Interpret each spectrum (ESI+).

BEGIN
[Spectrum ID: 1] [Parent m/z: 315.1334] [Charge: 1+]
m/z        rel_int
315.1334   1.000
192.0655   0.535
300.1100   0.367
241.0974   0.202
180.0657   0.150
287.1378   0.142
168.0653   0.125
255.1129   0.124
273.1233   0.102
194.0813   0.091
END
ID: Likely metal adduct ion. Estimated probability 0.64. tR 153 s.

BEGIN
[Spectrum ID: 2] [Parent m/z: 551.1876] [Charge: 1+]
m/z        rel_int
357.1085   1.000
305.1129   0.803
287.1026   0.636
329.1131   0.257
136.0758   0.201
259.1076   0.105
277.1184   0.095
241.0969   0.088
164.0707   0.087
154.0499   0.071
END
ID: C25H31N2O12+; most likely C25H30N2O12 as [M+H]+. No structure assigned. Estimated probability 0.86. tR 144 s.
Annotated peaks: 136.0758 C8H10NO+; 154.0499 C7H8NO3+; 164.0707 C9H10NO2+; 241.0969 C14H13N2O2+; 259.1076 C14H15N2O3+; 277.1184 C14H17N2O4+; 287.1026 C15H15N2O4+; 305.1129 C15H17N2O5+; 329.1131 C17H17N2O5+; 357.1085 C18H17N2O6+ (C7H14O6 lost)

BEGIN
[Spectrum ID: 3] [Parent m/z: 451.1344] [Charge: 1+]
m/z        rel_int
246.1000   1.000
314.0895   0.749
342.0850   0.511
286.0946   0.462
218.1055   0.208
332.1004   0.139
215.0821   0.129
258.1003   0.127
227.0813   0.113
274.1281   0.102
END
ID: Candidate ion formulas, none certain: C20H23N2O10+ (score 0.36, explains 94%). tR 147 s.

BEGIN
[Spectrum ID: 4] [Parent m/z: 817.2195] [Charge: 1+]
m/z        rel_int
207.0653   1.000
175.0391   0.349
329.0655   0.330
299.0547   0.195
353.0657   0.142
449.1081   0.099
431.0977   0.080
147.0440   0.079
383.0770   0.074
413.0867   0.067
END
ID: Tentatively 7-O-(6-sinapoylglucosyl)isoorientin, COc1cc(C=CC(=O)OCC2OC(Oc3cc4oc(-c5ccc(O)c(O)c5)cc(=O)c4c(O)c3C3OC(CO)C(O)C(O)C3O)C(O)C(O)C2O)cc(OC)c1O or a related isomer (C38H40O20, [M+H]+). Likely class: Flavonoids. Estimated probability 0.53. tR 144 s.
Ranked candidates for C38H40O20 [M+H]+: 7-O-(6-sinapoylglucosyl)isoorientin, COc1cc(C=CC(=O)OCC2OC(Oc3cc4oc(-c5ccc(O)c(O)c5)cc(=O)c4c(O)c3C3OC(CO)C(O)C(O)C3O)C(O)C(O)C2O)cc(OC)c1O, p=0.27; none of these, p=0.73
Annotated peaks: 147.0440 C9H7O2+; 175.0391 C10H7O3+; 207.0653 C11H11O4+; 299.0547 C16H11O6+; 329.0655 C17H13O7+; 353.0657 C19H13O7+; 383.0770 C20H15O8+; 413.0867 C21H17O9+; 431.0977 C21H19O10+; 449.1081 C21H21O11+

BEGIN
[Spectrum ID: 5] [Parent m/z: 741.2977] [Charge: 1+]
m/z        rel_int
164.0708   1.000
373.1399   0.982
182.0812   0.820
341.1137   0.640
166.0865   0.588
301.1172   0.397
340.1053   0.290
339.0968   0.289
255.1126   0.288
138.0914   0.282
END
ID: By mass alone: 138.0914 C8H12NO+. tR 151 s.

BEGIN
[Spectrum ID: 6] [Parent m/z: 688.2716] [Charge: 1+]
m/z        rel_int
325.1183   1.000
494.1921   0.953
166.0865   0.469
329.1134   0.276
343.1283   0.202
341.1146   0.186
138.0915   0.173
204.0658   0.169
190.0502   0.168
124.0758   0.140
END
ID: C33H42N3O13+; most likely C33H41N3O13 as [M+H]+. No structure assigned. Estimated probability 0.72. tR 147 s.
Annotated peaks: 124.0758 C7H10NO+; 138.0915 C8H12NO+; 166.0865 C9H12NO2+; 190.0502 C10H8NO3+; 204.0658 C11H10NO3+; 325.1183 C18H17N2O4+; 329.1134 C17H17N2O5+; 341.1146 C18H17N2O5+; 343.1283 C18H19N2O5+; 494.1921 C26H28N3O7+ (C7H14O6 lost)

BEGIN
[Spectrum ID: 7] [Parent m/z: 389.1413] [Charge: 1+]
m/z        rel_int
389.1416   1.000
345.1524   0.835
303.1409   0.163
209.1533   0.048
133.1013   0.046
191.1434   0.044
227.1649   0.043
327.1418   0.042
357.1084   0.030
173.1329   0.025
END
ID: Ion formula probably C15H26NaO10+. Estimated probability 0.51. tR 145 s.
Annotated peaks: 133.1013 C10H13+; 191.1434 C13H19O+ (C2H7NaO9 lost); 209.1533 C13H21O2+ (C2H5NaO8 lost); 227.1649 C13H23O3+ (C2H3NaO7 lost); 303.1409 C12H24NaO7+ (C3H2O3 lost); 327.1418 C14H24NaO7+ (CH2O3 lost); 345.1524 C14H26NaO8+ (CO2 lost); 389.1416 precursor

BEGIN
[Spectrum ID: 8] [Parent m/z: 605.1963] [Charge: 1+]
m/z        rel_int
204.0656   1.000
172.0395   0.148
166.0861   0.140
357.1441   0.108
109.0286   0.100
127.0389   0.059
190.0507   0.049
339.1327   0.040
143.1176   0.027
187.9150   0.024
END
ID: By mass alone: 127.0389 C6H7O3+, 109.0286 C6H5O2+. Candidate ion formulas, none certain: C26H34N2NaO13+ (score 0.35, explains 92%); C32H33N2O8S+ (score 0.10, explains 92%). tR 152 s.

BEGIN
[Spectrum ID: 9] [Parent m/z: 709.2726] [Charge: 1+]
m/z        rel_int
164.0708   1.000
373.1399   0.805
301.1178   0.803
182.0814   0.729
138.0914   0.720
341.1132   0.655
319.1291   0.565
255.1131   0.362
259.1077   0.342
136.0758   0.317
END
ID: Ion formula probably C35H41N4O12+. Estimated probability 0.56. tR 152 s.
Annotated peaks: 136.0758 C8H10NO+; 138.0914 C8H12NO+; 164.0708 C9H10NO2+; 182.0814 C9H12NO3+; 255.1131 C15H15N2O2+; 259.1077 C14H15N2O3+; 301.1178 C16H17N2O4+; 319.1291 C16H19N2O5+; 341.1132 C18H17N2O5+; 373.1399 C19H21N2O6+

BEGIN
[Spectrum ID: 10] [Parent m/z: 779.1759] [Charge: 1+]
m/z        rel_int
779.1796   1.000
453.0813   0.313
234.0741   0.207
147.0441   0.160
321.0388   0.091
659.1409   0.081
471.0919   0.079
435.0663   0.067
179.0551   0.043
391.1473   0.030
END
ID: C36H36NaO18+; most likely C36H36O18 as [M+Na]+. No structure assigned. A better scan would help confirm this. Estimated probability 0.73. tR 147 s.
Ranked candidates for C36H36O18 [M+Na]+: Isoorientin 2''-[p-coumaroyl-(->6)-glucoside], O=C(C=Cc1ccc(O)cc1)OCC1OC(OC2C(c3c(O)cc4oc(-c5ccc(O)c(O)c5)cc(=O)c4c3O)OC(CO)C(O)C2O)C(O)C(O)C1O, p=0.14; none of these, p=0.86
Annotated peaks: 147.0441 C9H7O2+; 179.0551 C6H11O6+; 659.1409 C34H27O14+ (C2H9NaO4 lost); 779.1796 precursor

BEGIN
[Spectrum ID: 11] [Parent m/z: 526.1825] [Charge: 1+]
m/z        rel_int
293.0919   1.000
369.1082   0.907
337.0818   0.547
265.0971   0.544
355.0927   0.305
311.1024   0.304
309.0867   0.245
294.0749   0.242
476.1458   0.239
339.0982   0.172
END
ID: Candidate ion formulas, none certain: C26H28N3O9+ (score 0.17, explains 95%). tR 149 s.

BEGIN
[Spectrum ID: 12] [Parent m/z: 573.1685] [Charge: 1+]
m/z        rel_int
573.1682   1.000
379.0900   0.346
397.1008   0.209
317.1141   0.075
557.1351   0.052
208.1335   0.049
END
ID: C25H30N2NaO12+; most likely C25H30N2O12 as [M+Na]+. No structure assigned. Another ion of the same compound would help confirm this. Estimated probability 0.80. tR 145 s.
Annotated peaks: 208.1335 C12H18NO2+; 379.0900 C18H16N2NaO6+ (C7H14O6 lost); 397.1008 C18H18N2NaO7+ (C7H12O5 lost); 573.1682 precursor

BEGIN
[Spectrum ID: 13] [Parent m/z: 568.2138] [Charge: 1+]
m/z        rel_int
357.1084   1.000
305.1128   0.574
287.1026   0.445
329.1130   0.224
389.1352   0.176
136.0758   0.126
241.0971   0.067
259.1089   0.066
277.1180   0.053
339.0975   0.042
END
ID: Ion formula probably C25H34N3O12+. Another ion of the same compound would help confirm this. Estimated probability 0.88. tR 144 s.
Annotated peaks: 136.0758 C8H10NO+; 241.0971 C14H13N2O2+; 259.1089 C14H15N2O3+; 277.1180 C14H17N2O4+; 287.1026 C15H15N2O4+; 305.1128 C15H17N2O5+; 329.1130 C17H17N2O5+; 357.1084 C18H17N2O6+; 389.1352 C19H21N2O7+ (C6H13NO5 lost)

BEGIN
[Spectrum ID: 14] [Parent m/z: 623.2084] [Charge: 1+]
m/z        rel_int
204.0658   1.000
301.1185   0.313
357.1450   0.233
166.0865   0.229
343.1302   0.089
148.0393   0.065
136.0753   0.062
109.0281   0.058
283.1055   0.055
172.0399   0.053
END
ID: Candidate ion formulas, none certain: C28H35N2O14+ (score 0.60, explains 74%). Assuming C28H35N2O14+: fragment formulas: 357.1450 C19H21N2O5+, 343.1302 C18H19N2O5+, 301.1185 C16H17N2O4+, 204.0658 C11H10NO3+, 172.0399 C10H6NO2+, 166.0865 C9H12NO2+, 148.0393 C8H6NO2+, 136.0753 C8H10NO+, 109.0281 C6H5O2+. tR 152 s.

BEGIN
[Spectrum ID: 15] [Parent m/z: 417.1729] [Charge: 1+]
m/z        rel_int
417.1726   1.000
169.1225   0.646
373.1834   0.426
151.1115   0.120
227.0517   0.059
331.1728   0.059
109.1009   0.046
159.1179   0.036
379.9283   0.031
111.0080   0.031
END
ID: C17H30NaO10+; most likely C17H30O10 as [M+Na]+. No structure assigned. Likely class: Fatty Acyls. A better scan would help confirm this. Estimated probability 0.89. tR 148 s.
Annotated peaks: 109.1009 C8H13+; 111.0080 C5H3O3+; 151.1115 C10H15O+; 159.1179 C12H15+; 169.1225 C10H17O2+; 331.1728 C14H28NaO7+ (C3H2O3 lost); 373.1834 C16H30NaO8+ (CO2 lost); 417.1726 precursor

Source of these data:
Organism or sample type: Cucumis melo
Acquired on: Q Exactive
Treatment: uninoculated control
Material: leaf 6
Data set: bacterized plants
Accession: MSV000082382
